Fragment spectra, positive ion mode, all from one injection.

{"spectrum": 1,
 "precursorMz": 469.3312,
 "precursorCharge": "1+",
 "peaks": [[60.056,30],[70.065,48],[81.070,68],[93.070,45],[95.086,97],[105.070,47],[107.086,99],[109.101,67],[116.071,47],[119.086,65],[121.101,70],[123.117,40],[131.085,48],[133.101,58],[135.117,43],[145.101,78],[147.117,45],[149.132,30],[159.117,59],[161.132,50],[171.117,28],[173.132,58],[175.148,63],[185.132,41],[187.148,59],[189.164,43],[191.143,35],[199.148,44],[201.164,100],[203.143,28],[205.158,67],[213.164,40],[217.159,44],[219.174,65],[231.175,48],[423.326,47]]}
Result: Precursor loses CH2O2 to 423.326. Low-mass fragments fit 173.132 C13H17+, 171.117 C13H15+, 161.132 C12H17+, 159.117 C12H15+, 149.132 C11H17+, 147.117 C11H15+, 145.101 C11H13+, 135.117 C10H15+, 133.101 C10H13+, 131.085 C10H11+, 123.117 C9H15+, 119.086 C9H11+, 116.071 C5H10NO2+, 109.101 C8H13+, 107.086 C8H11+, 105.070 C8H9+, 95.086 C7H11+, 93.070 C7H9+, 81.070 C6H9+, 70.065 C4H8N+. Commonly read as 70.065 (proline immonium), though other structures fit. Elutes at 250 s.

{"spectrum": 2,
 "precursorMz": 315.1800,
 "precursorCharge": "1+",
 "peaks": [[81.034,30,"C5H5O+"],[81.070,28,"C6H9+"],[93.070,18,"C7H9+"],[95.085,34,"C7H11+"],[105.070,28,"C8H9+"],[107.086,28,"C8H11+"],[119.086,38,"C9H11+"],[121.101,27],[123.080,20,"C8H11O+"],[131.085,51,"C10H11+"],[133.101,18,"C10H13+"],[135.117,20,"C10H15+"],[145.101,63,"C11H13+"],[147.117,20,"C11H15+"],[157.101,30,"C12H13+"],[159.117,31,"C12H15+"],[163.111,26,"C11H15O+"],[169.101,24,"C13H13+"],[171.117,22,"C13H15+"],[173.096,41,"C12H13O+"],[173.132,22,"C13H17+"],[178.086,18],[183.117,18,"C14H15+"],[187.112,33,"C13H15O+"],[189.127,26,"C13H17O+"],[191.107,41],[197.132,18,"C15H17+"],[213.163,26],[215.106,23,"C14H15O2+"],[223.148,22],[233.116,38,"C14H17O3+"],[237.147,32],[239.179,42],[251.129,31],[279.210,32],[297.220,100]]}
Result: C16H27O6+; most likely C16H26O6 as [M+H]+. No structure assigned. Confidence 0.88. Elutes at 248 s.

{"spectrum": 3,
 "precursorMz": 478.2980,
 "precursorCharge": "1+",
 "peaks": [[380.331,100,"C27H42N+"],[398.341,39,"C27H44NO+"],[478.298,58,"C27H44NO4S+ precursor"]]}
Result: Best ion formula, uncertain: C27H44NO4S+. Confidence 0.56. Elutes at 254 s.

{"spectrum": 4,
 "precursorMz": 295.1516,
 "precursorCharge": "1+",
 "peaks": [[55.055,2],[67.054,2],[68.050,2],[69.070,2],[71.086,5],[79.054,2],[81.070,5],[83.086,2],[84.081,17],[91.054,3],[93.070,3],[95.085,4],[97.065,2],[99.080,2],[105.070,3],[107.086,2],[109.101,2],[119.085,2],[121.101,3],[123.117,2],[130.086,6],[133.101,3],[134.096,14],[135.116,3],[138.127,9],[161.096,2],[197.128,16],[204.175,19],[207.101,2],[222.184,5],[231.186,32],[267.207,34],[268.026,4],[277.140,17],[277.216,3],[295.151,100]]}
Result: Precursor loses H2O to 277.140. Low-mass fragments fit 138.127 C9H16N+, 134.096 C9H12N+, 133.101 C10H13+, 130.086 C6H12NO2+, 119.085 C9H11+, 109.101 C8H13+, 107.086 C8H11+, 105.070 C8H9+, 99.080 C6H11O+, 97.065 C6H9O+, 95.085 C7H11+, 93.070 C7H9+, 91.054 C7H7+, 84.081 C5H10N+, 81.070 C6H9+, 79.054 C6H7+, 71.086 C5H11+, 69.070 C5H9+, 67.054 C5H7+, 55.055 C4H7+. Commonly read as 84.081 (lysine or pipecolate immonium), though other structures fit. Elutes at 245 s.

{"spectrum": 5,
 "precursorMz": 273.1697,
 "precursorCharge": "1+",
 "peaks": [[55.055,21,"C4H7+"],[57.034,11,"C3H5O+"],[67.055,13,"C5H7+"],[69.034,6,"C4H5O+"],[69.070,5,"C5H9+"],[79.054,10,"C6H7+"],[81.070,8,"C6H9+"],[83.086,21,"C6H11+"],[93.070,10,"C7H9+"],[95.085,3],[97.101,81,"C7H13+"],[107.085,32,"C8H11+"],[109.101,7,"C8H13+"],[111.080,3],[117.069,3],[119.085,3],[121.100,3],[125.096,100,"C8H13O+"],[131.084,3],[135.080,21,"C9H11O+"],[143.107,5,"C8H15O2+"],[145.100,3],[147.043,3],[147.116,7,"C11H15+"],[148.076,7],[153.018,4],[153.091,17,"C9H13O2+"],[159.117,5,"C12H15+"],[161.132,17,"C12H17+"],[171.102,14,"C9H15O3+"],[171.137,7,"C10H19O2+"],[173.132,3],[189.112,46,"C9H17O4+"],[217.143,32,"C11H21O4+"],[255.210,12],[273.167,32,"C14H25O5+ precursor"]]}
Result: C14H25O5+; most likely C14H24O5 as [M+H]+. No structure assigned. Confidence 0.81. Elutes at 249 s.

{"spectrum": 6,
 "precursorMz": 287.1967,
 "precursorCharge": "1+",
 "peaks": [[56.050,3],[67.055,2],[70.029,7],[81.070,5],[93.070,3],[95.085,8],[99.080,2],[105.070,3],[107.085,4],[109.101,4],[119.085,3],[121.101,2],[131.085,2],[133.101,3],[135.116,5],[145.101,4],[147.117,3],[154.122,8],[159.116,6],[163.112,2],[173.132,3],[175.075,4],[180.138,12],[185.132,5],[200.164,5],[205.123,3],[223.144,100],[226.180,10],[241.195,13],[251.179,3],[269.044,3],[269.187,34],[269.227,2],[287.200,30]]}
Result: Best ion formula, uncertain: C17H28NaO2+. This ion alone may not settle the call. Elutes at 247 s.

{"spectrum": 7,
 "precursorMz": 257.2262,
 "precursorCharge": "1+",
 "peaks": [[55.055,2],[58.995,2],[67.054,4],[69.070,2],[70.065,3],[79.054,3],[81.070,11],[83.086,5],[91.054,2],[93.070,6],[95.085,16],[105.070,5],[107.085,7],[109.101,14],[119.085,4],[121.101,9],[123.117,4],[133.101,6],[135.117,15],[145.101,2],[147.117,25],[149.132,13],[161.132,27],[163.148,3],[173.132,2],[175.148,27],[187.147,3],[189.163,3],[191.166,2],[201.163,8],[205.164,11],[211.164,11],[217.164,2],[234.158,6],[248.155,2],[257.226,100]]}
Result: Precursor loses C4H8 to 201.163, C5H8 to 189.163. Low-mass fragments fit 173.132 C13H17+, 163.148 C12H19+, 161.132 C12H17+, 149.132 C11H17+, 147.117 C11H15+, 145.101 C11H13+, 135.117 C10H15+, 133.101 C10H13+, 123.117 C9H15+, 119.085 C9H11+, 109.101 C8H13+, 107.085 C8H11+, 105.070 C8H9+, 95.085 C7H11+, 93.070 C7H9+, 91.054 C7H7+, 83.086 C6H11+, 81.070 C6H9+, 79.054 C6H7+, 69.070 C5H9+, 67.054 C5H7+, 55.055 C4H7+. Elutes at 256 s.

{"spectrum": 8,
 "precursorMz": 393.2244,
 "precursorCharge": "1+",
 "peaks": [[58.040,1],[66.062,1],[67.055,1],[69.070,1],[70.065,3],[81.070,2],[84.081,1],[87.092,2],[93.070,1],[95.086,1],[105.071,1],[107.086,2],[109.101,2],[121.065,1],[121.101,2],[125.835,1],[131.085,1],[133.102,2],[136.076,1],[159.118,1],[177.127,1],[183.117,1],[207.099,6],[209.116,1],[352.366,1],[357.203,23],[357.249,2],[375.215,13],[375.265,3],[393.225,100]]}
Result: Precursor loses H2O to 375.215, 2 H2O to 357.203. Low-mass fragments fit 131.085 C10H11+, 109.101 C8H13+, 107.086 C8H11+, 95.086 C7H11+, 93.070 C7H9+, 87.092 C4H11N2+, 84.081 C5H10N+, 81.070 C6H9+, 70.065 C4H8N+, 67.055 C5H7+. Elutes at 253 s.

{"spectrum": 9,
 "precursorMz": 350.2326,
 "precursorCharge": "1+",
 "peaks": [[56.050,3],[60.045,15,"C2H6NO+"],[76.931,3],[81.070,6,"C6H9+"],[84.081,17,"C5H10N+"],[86.096,3],[95.085,8,"C7H11+"],[99.080,3],[100.076,97,"C5H10NO+"],[105.070,3],[112.076,51,"C6H10NO+"],[119.086,6,"C9H11+"],[131.086,5,"C10H11+"],[145.101,10,"C11H13+"],[147.116,3],[148.050,7],[159.117,4,"C12H15+"],[161.133,5,"C12H17+"],[187.148,16,"C14H19+"],[189.164,6,"C14H21+"],[197.133,4],[215.143,13,"C15H19O+"],[230.154,11,"C15H20NO+"],[233.154,10,"C15H21O2+"],[276.195,8,"C17H26NO2+"],[286.154,18],[286.216,7,"C19H28NO+"],[304.190,12,"C18H26NO3+"],[304.225,7],[314.211,13,"C20H28NO2+"],[332.189,6],[332.225,43],[350.233,100,"C20H32NO4+ precursor"]]}
Result: C20H32NO4+; most likely C20H31NO4 as [M+H]+. No structure assigned. Confidence 0.77. Elutes at 251 s.

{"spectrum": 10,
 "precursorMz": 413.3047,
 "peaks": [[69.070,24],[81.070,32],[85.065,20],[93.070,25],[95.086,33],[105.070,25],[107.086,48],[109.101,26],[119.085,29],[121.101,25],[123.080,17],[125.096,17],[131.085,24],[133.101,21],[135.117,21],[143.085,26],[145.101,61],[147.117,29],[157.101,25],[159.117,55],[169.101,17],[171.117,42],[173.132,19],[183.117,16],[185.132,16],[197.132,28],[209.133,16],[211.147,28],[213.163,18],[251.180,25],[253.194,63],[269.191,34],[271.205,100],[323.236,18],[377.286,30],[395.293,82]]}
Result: Precursor loses H2O to 395.293. Low-mass fragments fit 173.132 C13H17+, 171.117 C13H15+, 169.101 C13H13+, 159.117 C12H15+, 157.101 C12H13+, 147.117 C11H15+, 145.101 C11H13+, 143.085 C11H11+, 135.117 C10H15+, 133.101 C10H13+, 131.085 C10H11+, 125.096 C8H13O+, 123.080 C8H11O+, 119.085 C9H11+, 109.101 C8H13+, 107.086 C8H11+, 105.070 C8H9+, 95.086 C7H11+, 93.070 C7H9+, 85.065 C5H9O+, 81.070 C6H9+, 69.070 C5H9+. Elutes at 247 s.

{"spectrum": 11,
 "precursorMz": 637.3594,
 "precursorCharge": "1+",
 "peaks": [[57.085,2],[184.165,2],[271.109,4],[271.143,3],[278.995,3],[285.160,3],[299.139,17,"C17H19N2O3+"],[301.156,7],[323.221,3],[335.198,3],[343.164,13],[344.173,10],[387.191,7,"C21H27N2O5+"],[394.212,10,"C23H28N3O3+"],[438.203,6],[466.233,100,"C26H32N3O5+"],[467.241,24],[468.248,12],[591.318,17,"C33H43N4O6+"]]}
Result: Best ion formula, uncertain: C35H49N4O7+. Confidence 0.69. Elutes at 251 s.

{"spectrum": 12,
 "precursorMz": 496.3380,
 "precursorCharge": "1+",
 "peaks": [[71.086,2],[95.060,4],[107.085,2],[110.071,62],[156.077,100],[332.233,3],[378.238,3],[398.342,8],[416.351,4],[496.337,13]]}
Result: Ranked ion formulas (unconfirmed): C26H46N3O6+ (70% of fragment height). Low-mass fragments fit 156.077 C6H10N3O2+, 110.071 C5H8N3+. Commonly read as 110.071 (histidine immonium), though other structures fit. Elutes at 248 s.

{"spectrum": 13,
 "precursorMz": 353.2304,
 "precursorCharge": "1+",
 "peaks": [[55.055,7,"C4H7+"],[81.070,17,"C6H9+"],[83.085,7,"C6H11+"],[93.070,12,"C7H9+"],[95.085,23,"C7H11+"],[105.070,11,"C8H9+"],[107.085,10,"C8H11+"],[109.064,7,"C7H9O+"],[109.101,23,"C8H13+"],[119.086,11,"C9H11+"],[121.101,10],[125.095,7,"C8H13O+"],[133.101,10,"C10H13+"],[137.096,10,"C9H13O+"],[145.101,8,"C11H13+"],[147.116,10,"C11H15+"],[149.095,6,"C10H13O+"],[151.112,8,"C10H15O+"],[157.101,7,"C12H13+"],[159.117,10,"C12H15+"],[163.111,9,"C11H15O+"],[165.090,8,"C10H13O2+"],[173.131,6,"C13H17+"],[179.106,10,"C11H15O2+"],[189.090,7],[191.107,18,"C12H15O2+"],[211.148,15,"C16H19+"],[271.167,6],[271.204,9],[281.190,16],[289.179,6],[289.214,7,"C17H30NaO2+"],[299.200,36],[317.210,33],[335.220,21,"C18H32NaO4+"],[353.229,100,"C18H34NaO5+ precursor"]]}
Result: Best ion formula, uncertain: C18H34NaO5+. This ion alone may not settle the call. Confidence 0.74. Elutes at 252 s.

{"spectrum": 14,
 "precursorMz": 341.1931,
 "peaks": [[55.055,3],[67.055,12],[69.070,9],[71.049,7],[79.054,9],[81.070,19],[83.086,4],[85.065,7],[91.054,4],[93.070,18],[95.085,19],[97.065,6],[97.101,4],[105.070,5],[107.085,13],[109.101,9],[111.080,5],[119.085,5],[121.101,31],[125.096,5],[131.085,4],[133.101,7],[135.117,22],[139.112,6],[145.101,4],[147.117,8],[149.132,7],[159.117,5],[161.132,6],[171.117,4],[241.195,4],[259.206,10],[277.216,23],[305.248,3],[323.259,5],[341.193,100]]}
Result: Low-mass fragments fit 171.117 C13H15+, 161.132 C12H17+, 159.117 C12H15+, 149.132 C11H17+, 147.117 C11H15+, 145.101 C11H13+, 139.112 C9H15O+, 135.117 C10H15+, 133.101 C10H13+, 131.085 C10H11+, 125.096 C8H13O+, 119.085 C9H11+, 111.080 C7H11O+, 109.101 C8H13+, 107.085 C8H11+, 105.070 C8H9+, 97.101 C7H13+, 97.065 C6H9O+, 95.085 C7H11+, 93.070 C7H9+, 91.054 C7H7+, 85.065 C5H9O+, 83.086 C6H11+, 81.070 C6H9+, 79.054 C6H7+, 71.049 C4H7O+, 69.070 C5H9+, 67.055 C5H7+, 55.055 C4H7+. Elutes at 255 s.

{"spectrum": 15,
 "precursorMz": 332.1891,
 "peaks": [[60.045,20,"C2H6NO+"],[67.054,8,"C5H7+"],[74.060,4,"C3H8NO+"],[79.054,5,"C6H7+"],[81.070,10,"C6H9+"],[85.039,7],[91.054,5,"C7H7+"],[95.049,4,"C6H7O+"],[95.085,5,"C7H11+"],[97.065,8,"C6H9O+"],[107.049,14,"C7H7O+"],[119.085,7,"C9H11+"],[121.101,14],[131.085,13,"C10H11+"],[135.117,7,"C10H15+"],[145.101,35,"C11H13+"],[147.080,4,"C10H11O+"],[147.117,6,"C11H15+"],[149.096,10,"C10H13O+"],[155.085,6,"C12H11+"],[163.112,32,"C11H15O+"],[173.096,25,"C12H13O+"],[181.068,14,"C10H13OS+"],[191.106,100],[205.068,6],[209.117,14,"C12H17O3+"],[223.078,26],[227.128,9,"C12H19O4+"],[237.148,16,"C14H21O3+"],[241.089,16],[269.121,9,"C14H21O3S+"],[287.131,13,"C14H23O4S+"],[302.173,5],[314.268,7],[315.163,22,"C16H27O4S+"],[332.190,10,"C16H30NO4S+ precursor"]]}
Result: C16H30NO4S+; most likely C16H29NO4S as [M+H]+. No structure assigned. This scan alone may not settle the call. Confidence 0.86. Elutes at 244 s.

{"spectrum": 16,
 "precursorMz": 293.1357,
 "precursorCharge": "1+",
 "peaks": [[55.055,12,"C4H7+"],[67.055,36,"C5H7+"],[69.070,21,"C5H9+"],[71.049,9,"C4H7O+"],[79.054,23,"C6H7+"],[81.070,60,"C6H9+"],[83.086,13,"C6H11+"],[91.054,15,"C7H7+"],[93.070,34,"C7H9+"],[95.085,52,"C7H11+"],[97.065,10,"C6H9O+"],[97.101,13,"C7H13+"],[105.070,16,"C8H9+"],[107.085,25,"C8H11+"],[109.101,28,"C8H13+"],[119.085,17,"C9H11+"],[121.101,34],[123.117,11,"C9H15+"],[131.085,15,"C10H11+"],[133.101,24,"C10H13+"],[135.080,8,"C9H11O+"],[135.117,16,"C10H15+"],[137.096,8,"C9H13O+"],[145.101,16,"C11H13+"],[147.117,16,"C11H15+"],[149.096,15,"C10H13O+"],[151.112,29,"C10H15O+"],[153.091,21,"C9H13O2+"],[159.117,10,"C12H15+"],[163.112,10,"C11H15O+"],[167.106,17,"C10H15O2+"],[177.127,8,"C12H17O+"],[247.204,10],[265.216,9],[275.200,38],[293.136,100,"C14H22NaO5+ precursor"]]}
Result: C14H22NaO5+; most likely C14H22O5 as [M+Na]+. No structure assigned. Confidence 0.86. Elutes at 257 s.

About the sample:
Source given for the study: environmental samples
MS platform: Q Exactive
Method: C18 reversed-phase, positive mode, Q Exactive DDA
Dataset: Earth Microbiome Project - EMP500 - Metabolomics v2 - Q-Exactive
